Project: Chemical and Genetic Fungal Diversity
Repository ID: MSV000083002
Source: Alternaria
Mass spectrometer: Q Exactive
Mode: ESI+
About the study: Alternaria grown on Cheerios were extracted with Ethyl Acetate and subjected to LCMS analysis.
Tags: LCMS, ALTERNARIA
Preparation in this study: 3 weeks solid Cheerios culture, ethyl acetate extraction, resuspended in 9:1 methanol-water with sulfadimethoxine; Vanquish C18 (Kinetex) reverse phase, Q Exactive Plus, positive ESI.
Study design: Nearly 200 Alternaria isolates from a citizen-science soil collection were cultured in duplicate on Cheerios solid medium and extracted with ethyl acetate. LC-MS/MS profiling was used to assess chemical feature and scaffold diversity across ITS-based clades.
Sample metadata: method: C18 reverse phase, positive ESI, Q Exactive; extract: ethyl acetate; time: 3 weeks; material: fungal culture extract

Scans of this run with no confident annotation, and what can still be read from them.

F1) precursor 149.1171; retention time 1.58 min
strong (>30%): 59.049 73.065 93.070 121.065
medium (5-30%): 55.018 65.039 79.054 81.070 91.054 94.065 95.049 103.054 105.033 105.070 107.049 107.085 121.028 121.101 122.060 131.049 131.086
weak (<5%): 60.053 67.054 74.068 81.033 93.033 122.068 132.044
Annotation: Ion C7H17O3+, likely [M+H]+ of C7H16O3; structure open.

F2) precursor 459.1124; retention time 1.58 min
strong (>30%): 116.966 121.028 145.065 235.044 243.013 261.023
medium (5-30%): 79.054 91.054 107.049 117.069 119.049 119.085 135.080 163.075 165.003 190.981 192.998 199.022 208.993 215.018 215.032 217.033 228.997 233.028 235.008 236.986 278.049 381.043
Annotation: Probably not a sample metabolite as such: calcium adduct ion, CaC14H26N3O10Na+.

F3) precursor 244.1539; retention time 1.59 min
strong (>30%): 86.096 91.054 [C7H7+] 102.091 151.072 165.088 203.081
medium (5-30%): 62.060 69.070 [C5H9+] 81.070 [C6H9+] 123.020 123.117 [C9H15+] 130.065 132.025 153.054 169.033 175.086 183.099 195.099 197.128 198.038 227.023 227.125
weak (<5%): 67.054 [C5H7+] 95.085 [C7H11+] 125.023 [C6H5O3+] 135.044 157.076 195.048
Annotation: Best ion formula, uncertain: C12H22NO4+.

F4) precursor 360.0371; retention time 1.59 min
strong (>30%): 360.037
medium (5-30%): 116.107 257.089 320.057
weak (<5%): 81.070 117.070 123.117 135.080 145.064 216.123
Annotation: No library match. Formula: undetermined. Low-mass fragments fit 135.080 C9H11O+, 123.117 C9H15+, 117.070 C9H9+, 116.107 C6H14NO+, 81.070 C6H9+.

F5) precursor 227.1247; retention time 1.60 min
strong (>30%): 151.072 165.088 [C6H9N6+ (C2H6O2 lost)]
medium (5-30%): 195.099 [C7H11N6O+ (CH4O lost)]
weak (<5%): 84.056 86.096 110.060 152.077 153.054 163.111 166.093 167.070 172.039 173.043 181.097 191.053 197.114 [C7H13N6O+ (CH2O lost)] 227.125 [C8H15N6O2+ precursor]
Annotation: Best ion formula, uncertain: C8H15N6O2+. This ion alone may not settle the call.

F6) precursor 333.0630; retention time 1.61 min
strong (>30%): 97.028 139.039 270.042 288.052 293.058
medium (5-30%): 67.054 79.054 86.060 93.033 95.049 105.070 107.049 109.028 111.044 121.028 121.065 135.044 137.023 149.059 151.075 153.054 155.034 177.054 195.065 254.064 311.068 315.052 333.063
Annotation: Probably not a sample metabolite as such: calcium adduct ion, CaC15H17O6+.

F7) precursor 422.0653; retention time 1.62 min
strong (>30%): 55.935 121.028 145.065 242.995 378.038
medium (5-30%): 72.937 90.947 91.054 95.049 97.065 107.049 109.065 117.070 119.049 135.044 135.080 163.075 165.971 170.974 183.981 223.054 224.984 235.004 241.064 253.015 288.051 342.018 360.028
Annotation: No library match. Formula: undetermined. Low-mass fragments fit 135.080 C9H11O+, 117.070 C9H9+, 109.065 C7H9O+, 107.049 C7H7O+, 97.065 C6H9O+, 95.049 C6H7O+, 91.054 C7H7+.

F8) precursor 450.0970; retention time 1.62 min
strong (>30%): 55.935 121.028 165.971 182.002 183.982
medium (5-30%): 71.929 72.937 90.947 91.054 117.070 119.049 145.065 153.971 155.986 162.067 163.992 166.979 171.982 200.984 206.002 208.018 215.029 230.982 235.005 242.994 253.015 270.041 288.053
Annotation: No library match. Formula: undetermined. Low-mass fragments fit 117.070 C9H9+, 91.054 C7H7+. Often a marker: 91.054 (benzyl or tropylium); isomers are possible.

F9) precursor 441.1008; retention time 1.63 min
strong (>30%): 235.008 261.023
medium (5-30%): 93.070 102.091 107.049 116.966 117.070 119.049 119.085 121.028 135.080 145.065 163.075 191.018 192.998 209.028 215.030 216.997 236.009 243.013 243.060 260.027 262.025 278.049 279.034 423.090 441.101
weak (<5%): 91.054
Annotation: Reads as metal adduct ion.

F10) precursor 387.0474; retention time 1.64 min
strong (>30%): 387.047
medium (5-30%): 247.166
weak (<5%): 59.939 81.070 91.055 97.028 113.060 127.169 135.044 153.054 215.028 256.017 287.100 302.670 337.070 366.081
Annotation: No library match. Formula: undetermined. Low-mass fragments fit 153.054 C8H9O3+, 113.060 C6H9O2+, 97.028 C5H5O2+, 91.055 C7H7+, 81.070 C6H9+.

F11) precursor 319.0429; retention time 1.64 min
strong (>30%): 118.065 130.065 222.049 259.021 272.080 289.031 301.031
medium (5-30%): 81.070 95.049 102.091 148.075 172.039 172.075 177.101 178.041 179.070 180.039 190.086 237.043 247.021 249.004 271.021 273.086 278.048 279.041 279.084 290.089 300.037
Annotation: Ion C13H12NaO8+, likely [M+Na]+ of C13H12O8; structure open.

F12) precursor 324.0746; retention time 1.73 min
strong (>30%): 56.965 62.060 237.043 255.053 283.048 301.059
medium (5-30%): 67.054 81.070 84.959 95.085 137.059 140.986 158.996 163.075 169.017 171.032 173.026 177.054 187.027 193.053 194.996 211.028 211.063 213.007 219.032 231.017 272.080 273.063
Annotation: Reads as metal adduct ion.

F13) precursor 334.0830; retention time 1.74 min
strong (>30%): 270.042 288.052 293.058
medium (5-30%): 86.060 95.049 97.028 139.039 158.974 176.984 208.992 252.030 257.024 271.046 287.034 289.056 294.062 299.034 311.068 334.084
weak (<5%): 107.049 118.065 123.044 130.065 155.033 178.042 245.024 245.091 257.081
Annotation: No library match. Formula: undetermined. Low-mass fragments fit 139.039 C7H7O3+, 97.028 C5H5O2+, 95.049 C6H7O+, 86.060 C4H8NO+.

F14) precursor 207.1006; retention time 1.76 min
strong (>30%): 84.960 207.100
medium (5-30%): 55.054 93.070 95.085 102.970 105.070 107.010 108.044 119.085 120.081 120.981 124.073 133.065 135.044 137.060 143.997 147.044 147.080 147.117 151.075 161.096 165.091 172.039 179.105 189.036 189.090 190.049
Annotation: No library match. Formula: undetermined. Neutral losses: H2O to 189.090, CO to 179.105, CH2O2 to 161.096, C2H4O2 to 147.080. Low-mass fragments fit 147.117 C11H15+, 137.060 C8H9O2+, 119.085 C9H11+, 105.070 C8H9+, 95.085 C7H11+, 93.070 C7H9+, 55.054 C4H7+.

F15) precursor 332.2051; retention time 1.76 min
strong (>30%): 95.049 [C6H7O+] 97.028 [C5H5O2+] 139.039 [C7H7O3+] 149.060 [C9H9O2+] 182.045 [C8H8NO4+] 187.144 268.047 269.010 286.059 291.062
medium (5-30%): 57.070 [C4H9+] 67.054 [C5H7+] 71.086 [C5H11+] 79.054 [C6H7+] 81.070 [C6H9+] 95.085 [C7H11+] 109.101 [C8H13+] 111.044 [C6H7O2+] 113.059 [C6H9O2+] 121.028 [C7H5O2+] 121.065 [C8H9O+] 123.044 [C7H7O2+] 133.064 [C9H9O+] 151.075 [C9H11O2+] 155.033 [C7H7O4+] 177.054 [C10H9O3+] 295.204 304.190
Annotation: Best ion formula, uncertain: C16H30NO6+. A better scan would help confirm this.

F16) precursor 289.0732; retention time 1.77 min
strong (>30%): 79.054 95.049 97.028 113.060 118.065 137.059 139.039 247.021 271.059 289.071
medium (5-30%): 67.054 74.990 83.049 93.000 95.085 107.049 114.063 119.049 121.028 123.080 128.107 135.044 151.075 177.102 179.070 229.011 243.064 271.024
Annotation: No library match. Tentative formulas, best first: C15H14ClN2O2+ 0.83. The first would be C15H13ClN2O2 as [M+H]+. If C15H14ClN2O2+: assigned ions: 151.075 C9H11O2+, 137.059 C8H9O2+, 135.044 C8H7O2+, 123.080 C8H11O+, 121.028 C7H5O2+, 119.049 C8H7O+, 118.065 C8H8N+, 113.060 C6H9O2+, 107.049 C7H7O+, 97.028 C5H5O2+, 95.085 C7H11+, 95.049 C6H7O+, 83.049 C5H7O+, 79.054 C6H7+, 67.054 C5H7+.

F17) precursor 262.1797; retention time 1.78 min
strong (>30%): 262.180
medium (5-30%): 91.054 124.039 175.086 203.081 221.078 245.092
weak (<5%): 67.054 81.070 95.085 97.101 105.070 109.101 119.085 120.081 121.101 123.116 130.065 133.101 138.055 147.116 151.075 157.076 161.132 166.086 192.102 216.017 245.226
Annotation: Composition C16H24NO2+; not identified further. A better scan would help confirm this.

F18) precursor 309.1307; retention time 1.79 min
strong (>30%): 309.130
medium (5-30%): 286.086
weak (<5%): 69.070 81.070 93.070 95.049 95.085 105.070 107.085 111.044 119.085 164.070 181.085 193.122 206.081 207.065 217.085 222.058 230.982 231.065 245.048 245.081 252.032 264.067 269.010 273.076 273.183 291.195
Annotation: Best ion formula, uncertain: C14H22NaO6+. A better scan would help confirm this.

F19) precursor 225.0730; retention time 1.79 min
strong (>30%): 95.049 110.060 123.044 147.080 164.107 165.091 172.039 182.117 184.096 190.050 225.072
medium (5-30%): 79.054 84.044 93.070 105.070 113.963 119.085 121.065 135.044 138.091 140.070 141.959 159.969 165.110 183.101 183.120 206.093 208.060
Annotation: Best ion formula, uncertain: C9H14NaO5+. A better scan would help confirm this. Some main peaks are unassigned, so the spectrum may be mixed.
